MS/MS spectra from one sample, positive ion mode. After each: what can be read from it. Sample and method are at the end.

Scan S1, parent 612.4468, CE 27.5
67.055|77.7% "C5H7+"
69.071|46.1% "C5H9+"
79.055|51.9% "C6H7+"
81.034|63.9% "C5H5O+"
81.071|100.0% "C6H9+"
91.055|64.7% "C7H7+"
93.070|99.4% "C7H9+"
95.050|34.6% "C6H7O+"
95.086|79.8% "C7H11+"
105.070|39.2% "C8H9+"
107.086|79.1% "C8H11+"
109.102|31.7% "C8H13+"
119.086|47.8% "C9H11+"
121.101|35.4% "C9H13+"
135.117|33.0% "C10H15+"
267.159|36.7% "C15H23O4+"
335.256|42.4%
527.373|34.7% "C33H51O5+"
What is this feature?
Ion C34H62NO8+, likely [M+NH4]+ of C34H58O8; structure open.

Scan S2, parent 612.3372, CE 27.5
67.055|17.0% "C5H7+"
81.071|21.2% "C6H9+"
85.029|16.7% "C4H5O2+"
93.070|16.0% "C7H9+"
95.086|99.8% "C7H11+"
107.086|30.6% "C8H11+"
109.101|31.0% "C8H13+"
119.086|28.4% "C9H11+"
121.101|28.5% "C9H13+"
133.101|30.9% "C10H13+"
135.117|35.1% "C10H15+"
145.101|15.9% "C11H13+"
147.117|18.2% "C11H15+"
187.148|26.0% "C14H19+"
203.179|37.0% "C15H23+"
257.226|42.2% "C19H29+"
285.221|30.7% "C20H29O+"
303.232|100.0% "C20H31O2+"
Annotation?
Tentative composition C31H50NO11+.

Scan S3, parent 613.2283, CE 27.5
91.055|7.6% "C7H7+"
115.055|4.9% "C9H7+"
117.070|9.0% "C9H9+"
123.044|7.5% "C7H7O2+"
137.060|5.0% "C8H9O2+"
145.065|14.8% "C10H9O+"
167.070|100.0% "C9H11O3+"
173.060|25.1% "C11H9O2+"
181.050|32.6% "C9H9O4+"
205.086|5.7% "C12H13O3+"
235.096|5.3% "C13H15O4+"
317.066|8.4% "C16H13O7+"
318.069|7.8%
319.071|9.8%
385.128|18.0% "C21H21O7+"
387.144|5.9% "C21H23O7+"
417.154|11.5% "C22H25O8+"
613.228|58.0% "C32H37O12+ (precursor)"
Which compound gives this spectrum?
Tentative composition C32H37O12+.

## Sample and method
Species named by the depositors: Solidago canadensis
Mass spectrometer: Q Exactive
Project: Reference metabolome of Solidago canadensis, several tissues, redundant spectra removed
